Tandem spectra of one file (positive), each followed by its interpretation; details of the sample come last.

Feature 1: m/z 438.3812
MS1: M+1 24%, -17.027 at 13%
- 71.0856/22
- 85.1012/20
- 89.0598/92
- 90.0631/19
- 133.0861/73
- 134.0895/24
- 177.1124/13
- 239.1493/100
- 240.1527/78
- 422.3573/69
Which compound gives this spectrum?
Ion C23H52NO6+, likely [M+NH4]+ of C23H48O6; structure open. Eluted at 897 s. Collision energy 35.
Possible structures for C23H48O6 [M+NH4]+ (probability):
- 2-[2-[2-[2-(2-tridecoxyethoxy)ethoxy]ethoxy]ethoxy]ethanol, CCCCCCCCCCCCCOCCOCCOCCOCCOCCO, p=13%
- CCCCCCCCCCCC(C)OCCOCCOCCOCCOCCO (in silico), p=8%
- CCCCCCCC(CCCCC)OCCOCCOCCOCCOCCO, p=3%
- something else, p=76%
Peak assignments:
- 71.0856 = C5H11+
- 85.1012 = C6H13+
- 239.1493 = C10H23O6+

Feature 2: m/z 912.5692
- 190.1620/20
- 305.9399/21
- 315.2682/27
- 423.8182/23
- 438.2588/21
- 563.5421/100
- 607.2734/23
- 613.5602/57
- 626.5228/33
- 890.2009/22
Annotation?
Not annotated. Eluted at 804 s. Collision energy 35.

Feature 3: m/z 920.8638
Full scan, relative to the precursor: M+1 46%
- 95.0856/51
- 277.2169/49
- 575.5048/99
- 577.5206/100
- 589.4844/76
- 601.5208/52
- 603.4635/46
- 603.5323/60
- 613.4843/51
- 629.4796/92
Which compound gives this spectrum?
Best ion formula, uncertain: C58H114NO6+. Eluted at 801 s. Collision energy 35.

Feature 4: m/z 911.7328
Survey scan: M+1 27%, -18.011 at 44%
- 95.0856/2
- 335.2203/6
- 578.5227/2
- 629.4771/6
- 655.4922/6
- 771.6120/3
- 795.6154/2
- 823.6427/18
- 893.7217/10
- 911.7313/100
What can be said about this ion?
Best ion formula, uncertain: C55H100NaO8+. Eluted at 840 s. Collision energy 35.
Peak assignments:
- 95.0856 = C7H11+
- 335.2203 = C18H32NaO4+
- 655.4922 = C39H68NaO6+
- 823.6427 = C50H88NaO7+
- 893.7217 = C55H98NaO7+
- 911.7313 = C55H100NaO8+ precursor

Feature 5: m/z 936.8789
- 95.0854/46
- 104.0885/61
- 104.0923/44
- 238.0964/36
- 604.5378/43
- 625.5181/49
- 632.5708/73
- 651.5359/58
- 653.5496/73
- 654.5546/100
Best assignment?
Low-mass fragments fit 95.0854 C7H11+. The spectrum may be mixed. Eluted at 802 s. Collision energy 35.

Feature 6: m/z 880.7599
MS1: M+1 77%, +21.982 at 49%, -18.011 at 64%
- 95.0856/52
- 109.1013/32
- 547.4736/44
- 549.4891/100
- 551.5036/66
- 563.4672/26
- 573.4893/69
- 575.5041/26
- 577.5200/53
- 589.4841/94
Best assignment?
Ion C53H102NO8+, likely [M+NH4]+ of C53H98O8; structure open. Eluted at 829 s. Collision energy 35.
Peak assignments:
- 95.0856 = C7H11+
- 109.1013 = C8H13+
- 547.4736 = C35H63O4+
- 549.4891 = C35H65O4+
- 551.5036 = C35H67O4+
- 563.4672 = C35H63O5+
- 575.5041 = C37H67O4+
- 577.5200 = C37H69O4+

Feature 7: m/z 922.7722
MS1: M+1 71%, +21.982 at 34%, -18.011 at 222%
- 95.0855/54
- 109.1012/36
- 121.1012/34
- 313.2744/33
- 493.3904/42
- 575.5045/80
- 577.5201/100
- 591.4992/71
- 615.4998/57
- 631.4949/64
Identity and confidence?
Best ion formula, uncertain: C55H104NO9+. Eluted at 829 s. Collision energy 35.
Peak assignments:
- 95.0855 = C7H11+
- 109.1012 = C8H13+
- 313.2744 = C19H37O3+
- 493.3904 = C30H53O5+
- 575.5045 = C37H67O4+
- 577.5201 = C37H69O4+
- 591.4992 = C37H67O5+

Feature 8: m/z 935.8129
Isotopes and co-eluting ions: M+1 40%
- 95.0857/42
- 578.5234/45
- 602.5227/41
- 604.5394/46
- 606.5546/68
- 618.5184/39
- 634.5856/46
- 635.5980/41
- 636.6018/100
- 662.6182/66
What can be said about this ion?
Best ion formula, uncertain: C57H108NO8+. The selected precursor is its M+1 isotope peak. Eluted at 865 s. Collision energy 35.

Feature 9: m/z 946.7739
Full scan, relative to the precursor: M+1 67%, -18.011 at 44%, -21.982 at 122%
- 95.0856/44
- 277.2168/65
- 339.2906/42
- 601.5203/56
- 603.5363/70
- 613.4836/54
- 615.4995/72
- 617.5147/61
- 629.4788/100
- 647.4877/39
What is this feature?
Best ion formula, uncertain: C57H104NO9+. Eluted at 827 s. Collision energy 35.
Peak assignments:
- 95.0856 = C7H11+
- 277.2168 = C18H29O2+
- 339.2906 = C21H39O3+
- 601.5203 = C39H69O4+
- 603.5363 = C39H71O4+
- 613.4836 = C39H65O5+
- 615.4995 = C39H67O5+
- 617.5147 = C39H69O5+
- 629.4788 = C39H65O6+
- 647.4877 = C39H67O7+

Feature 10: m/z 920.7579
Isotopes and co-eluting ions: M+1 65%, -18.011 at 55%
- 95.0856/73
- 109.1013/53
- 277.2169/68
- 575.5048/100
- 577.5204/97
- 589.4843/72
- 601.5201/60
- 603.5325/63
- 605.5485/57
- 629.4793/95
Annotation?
Best ion formula, uncertain: C55H102NO9+. Eluted at 827 s. Collision energy 35.
Peak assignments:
- 95.0856 = C7H11+
- 109.1013 = C8H13+
- 277.2169 = C18H29O2+
- 575.5048 = C37H67O4+
- 577.5204 = C37H69O4+
- 589.4843 = C37H65O5+
- 601.5201 = C39H69O4+
- 605.5485 = C39H73O4+

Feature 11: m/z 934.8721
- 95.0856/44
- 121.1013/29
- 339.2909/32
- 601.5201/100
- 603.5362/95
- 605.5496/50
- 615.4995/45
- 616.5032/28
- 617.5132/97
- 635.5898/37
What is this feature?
The ion is C59H114NO6+. The selected precursor is its M+2 isotope peak. The spectrum may be mixed. Eluted at 827 s. Collision energy 35.

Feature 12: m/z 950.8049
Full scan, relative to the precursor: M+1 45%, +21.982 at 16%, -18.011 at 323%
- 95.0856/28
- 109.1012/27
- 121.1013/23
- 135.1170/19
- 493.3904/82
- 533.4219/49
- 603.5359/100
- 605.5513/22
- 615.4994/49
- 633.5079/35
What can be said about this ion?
Best ion formula, uncertain: C57H108NO9+. Eluted at 840 s. Collision energy 35.
Peak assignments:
- 95.0856 = C7H11+
- 109.1012 = C8H13+
- 493.3904 = C30H53O5+
- 533.4219 = C33H57O5+
- 603.5359 = C39H71O4+
- 605.5513 = C39H73O4+
- 633.5079 = C39H69O6+

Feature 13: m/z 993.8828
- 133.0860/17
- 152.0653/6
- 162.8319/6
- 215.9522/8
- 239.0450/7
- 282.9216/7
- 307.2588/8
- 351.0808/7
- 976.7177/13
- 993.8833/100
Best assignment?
The ion is C63H118NaO6+. Another ion of the same compound would help confirm this. The spectrum may be mixed. Eluted at 884 s. Collision energy 35.

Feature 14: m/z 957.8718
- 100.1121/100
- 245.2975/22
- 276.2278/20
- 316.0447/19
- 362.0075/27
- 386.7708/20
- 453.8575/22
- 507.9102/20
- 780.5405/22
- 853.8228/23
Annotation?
Best ion formula, uncertain: C61H114NO6+. The selected precursor is its M+1 isotope peak. Eluted at 775 s. Collision energy 35.

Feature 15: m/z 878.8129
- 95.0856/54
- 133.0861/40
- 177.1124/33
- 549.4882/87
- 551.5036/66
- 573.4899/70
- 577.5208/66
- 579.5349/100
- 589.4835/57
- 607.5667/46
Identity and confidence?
Best ion formula, uncertain: C55H106NO6+. The spectrum may be mixed. Eluted at 845 s. Collision energy 35.

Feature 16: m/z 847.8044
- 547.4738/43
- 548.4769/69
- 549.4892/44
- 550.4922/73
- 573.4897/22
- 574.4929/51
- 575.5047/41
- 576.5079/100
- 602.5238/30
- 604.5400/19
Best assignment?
No annotation. Eluted at 847 s. Collision energy 35.

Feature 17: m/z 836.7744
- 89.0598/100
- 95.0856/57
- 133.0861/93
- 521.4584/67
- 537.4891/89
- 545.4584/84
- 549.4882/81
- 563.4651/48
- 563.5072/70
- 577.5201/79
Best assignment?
Ion C52H102NO6+, likely [M+NH4]+ of C52H98O6; structure open. The spectrum may be mixed. Eluted at 832 s. Collision energy 35.
Peak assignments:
- 95.0856 = C7H11+
- 521.4584 = C33H61O4+
- 537.4891 = C34H65O4+
- 549.4882 = C35H65O4+
- 577.5201 = C37H69O4+

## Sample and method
Sample origin: Homo sapiens
Mass spectrometer: Obitrap ID-X Tribrid
Material: tibial bone
Decomposition stage: Fresh
Method: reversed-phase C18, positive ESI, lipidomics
Time: 2-10 days (fresh, pre-placement)
Clinical group: deceased body donor
Study: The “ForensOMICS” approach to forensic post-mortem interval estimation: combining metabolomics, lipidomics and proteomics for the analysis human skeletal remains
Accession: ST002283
